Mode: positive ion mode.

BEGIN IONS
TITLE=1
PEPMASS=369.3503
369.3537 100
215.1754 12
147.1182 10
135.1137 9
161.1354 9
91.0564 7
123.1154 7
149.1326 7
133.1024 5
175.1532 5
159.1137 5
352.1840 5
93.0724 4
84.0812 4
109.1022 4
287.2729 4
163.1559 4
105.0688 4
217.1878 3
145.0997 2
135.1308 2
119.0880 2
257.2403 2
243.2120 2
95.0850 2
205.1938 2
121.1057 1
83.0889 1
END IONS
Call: Fragments with one fitting formula: 163.1559 C6H19N4O+, 149.1326 C11H17+, 133.1024 C10H13+, 109.1022 C8H13+, 95.0850 C7H11+, 84.0812 C5H10N+. No formula scored well. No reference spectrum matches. It comes off at 8.5 min.

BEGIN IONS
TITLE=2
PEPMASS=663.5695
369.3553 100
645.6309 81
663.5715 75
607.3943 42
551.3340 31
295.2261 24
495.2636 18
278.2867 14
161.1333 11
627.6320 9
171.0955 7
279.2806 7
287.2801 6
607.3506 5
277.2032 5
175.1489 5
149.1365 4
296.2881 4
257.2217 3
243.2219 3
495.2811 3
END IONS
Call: Composition C45H75O3+; not identified further. A better scan would help confirm this. Some main peaks are unassigned, so the spectrum may be mixed. It comes off at 8.5 min.

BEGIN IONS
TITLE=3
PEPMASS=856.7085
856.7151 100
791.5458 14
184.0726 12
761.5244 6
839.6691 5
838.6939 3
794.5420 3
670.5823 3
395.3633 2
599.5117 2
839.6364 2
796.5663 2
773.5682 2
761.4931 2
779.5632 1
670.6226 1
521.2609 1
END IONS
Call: Tentative composition C50H99NO7P+. A better scan would help confirm this. It comes off at 8.5 min.

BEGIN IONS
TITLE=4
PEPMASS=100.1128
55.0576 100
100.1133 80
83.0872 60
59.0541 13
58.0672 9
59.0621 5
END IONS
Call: Composition C6H14N+; not identified further. It comes off at 8.6 min.

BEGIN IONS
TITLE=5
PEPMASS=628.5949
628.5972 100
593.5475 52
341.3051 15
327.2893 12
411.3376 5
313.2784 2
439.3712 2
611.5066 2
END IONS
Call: Tentative composition C40H79NNaO2+. This ion alone may not settle the call. It comes off at 8.6 min.

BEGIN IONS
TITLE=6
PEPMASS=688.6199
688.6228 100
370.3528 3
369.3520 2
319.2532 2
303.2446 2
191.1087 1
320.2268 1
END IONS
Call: Composition C42H83NNaO4+; not identified further. This ion alone may not settle the call. It comes off at 8.7 min.

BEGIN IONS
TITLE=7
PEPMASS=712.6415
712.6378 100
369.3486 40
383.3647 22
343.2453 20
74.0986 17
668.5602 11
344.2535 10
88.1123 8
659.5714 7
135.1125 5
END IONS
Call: Fragments with one fitting formula: 135.1125 C5H15N2O2+, 88.1123 C5H14N+. No formula scored well. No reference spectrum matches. It comes off at 8.7 min.

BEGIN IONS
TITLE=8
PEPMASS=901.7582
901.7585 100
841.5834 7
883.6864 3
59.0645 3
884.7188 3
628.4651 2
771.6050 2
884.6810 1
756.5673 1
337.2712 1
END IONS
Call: Composition C55H101N2O7+; not identified further. This ion alone may not settle the call. It comes off at 8.7 min.

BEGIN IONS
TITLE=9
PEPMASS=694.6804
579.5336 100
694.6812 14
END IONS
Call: Likely inorganic or metal-containing ion. Estimated probability 0.80. It comes off at 8.7 min.

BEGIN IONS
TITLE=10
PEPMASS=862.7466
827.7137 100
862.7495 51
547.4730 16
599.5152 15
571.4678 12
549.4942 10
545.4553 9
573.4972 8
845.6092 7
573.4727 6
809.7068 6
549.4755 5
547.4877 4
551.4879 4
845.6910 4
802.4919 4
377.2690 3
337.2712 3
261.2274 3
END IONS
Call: C53H100NO7+; most likely C53H96O7 as [M+NH4]+. No structure assigned. Estimated probability 0.87. It comes off at 8.8 min.
Peaks:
862.7495 precursor
827.7137 C53H95O6+ loss of H2O + NH3
809.7068 C53H93O5+ loss of 2 H2O + NH3
573.4727 C33H65O7+
549.4755 C31H65O7+
547.4730 C35H63O4+
545.4553 C35H61O4+

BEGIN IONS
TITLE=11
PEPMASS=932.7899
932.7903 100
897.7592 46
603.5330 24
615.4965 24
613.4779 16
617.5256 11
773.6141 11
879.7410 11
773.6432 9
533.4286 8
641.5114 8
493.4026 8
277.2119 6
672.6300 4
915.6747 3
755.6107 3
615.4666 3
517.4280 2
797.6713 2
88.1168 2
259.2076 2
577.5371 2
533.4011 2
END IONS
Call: Composition C57H106NO8+; not identified further. A better scan would help confirm this. Estimated probability 0.97. It comes off at 8.8 min.
Peaks:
932.7903 precursor
897.7592 C57H101O7+ loss of H2O + NH3
879.7410 C57H99O6+ loss of 2 H2O + NH3
773.6141 C47H83NO7+•
672.6300 C44H82NO3+
615.4965 C39H67O5+
603.5330 C39H71O4+
517.4280 C33H57O4+
493.4026 C34H53O2+

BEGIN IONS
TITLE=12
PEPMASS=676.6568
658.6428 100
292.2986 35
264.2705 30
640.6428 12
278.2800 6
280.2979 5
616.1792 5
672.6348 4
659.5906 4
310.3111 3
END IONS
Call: Composition C44H86NO3+; not identified further. A better scan would help confirm this. It comes off at 8.9 min.

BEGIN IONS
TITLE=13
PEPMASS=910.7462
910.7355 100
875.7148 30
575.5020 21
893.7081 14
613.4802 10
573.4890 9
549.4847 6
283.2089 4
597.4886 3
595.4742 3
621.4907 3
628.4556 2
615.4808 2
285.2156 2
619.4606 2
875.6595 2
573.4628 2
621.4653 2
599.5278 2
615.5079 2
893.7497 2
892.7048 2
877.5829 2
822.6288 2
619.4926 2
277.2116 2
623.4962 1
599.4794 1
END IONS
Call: Tentative composition C57H100NO7+. It comes off at 8.9 min.
Peaks:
875.7148 C57H95O6+ loss of H2O + NH3
628.4556 C38H62NO6+
621.4907 C41H65O4+
619.4926 C38H67O6+
619.4606 C37H63O7+
613.4802 C39H65O5+
597.4886 C39H65O4+
595.4742 C39H63O4+
575.5020 C37H67O4+
573.4890 C37H65O4+
549.4847 C35H65O4+

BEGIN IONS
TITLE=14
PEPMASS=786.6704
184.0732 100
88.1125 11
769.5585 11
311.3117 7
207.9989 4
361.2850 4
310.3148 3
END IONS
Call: Tentatively the lipid PE O-41:0 (C46H94NO7P, [M+H-H2O]+). Estimated probability 0.59. It comes off at 9.0 min.
Peaks:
184.0732 C5H15NO4P+
88.1125 C5H14N+

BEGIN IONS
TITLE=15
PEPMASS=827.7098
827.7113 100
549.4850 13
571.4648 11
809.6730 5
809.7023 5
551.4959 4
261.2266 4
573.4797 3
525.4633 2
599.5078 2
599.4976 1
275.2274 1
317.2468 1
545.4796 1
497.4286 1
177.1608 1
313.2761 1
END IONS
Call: Tentative composition C53H95O6+. This ion alone may not settle the call. It comes off at 9.0 min.

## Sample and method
Sample metadata: run type: pooled QC; method: positive ion mode
Data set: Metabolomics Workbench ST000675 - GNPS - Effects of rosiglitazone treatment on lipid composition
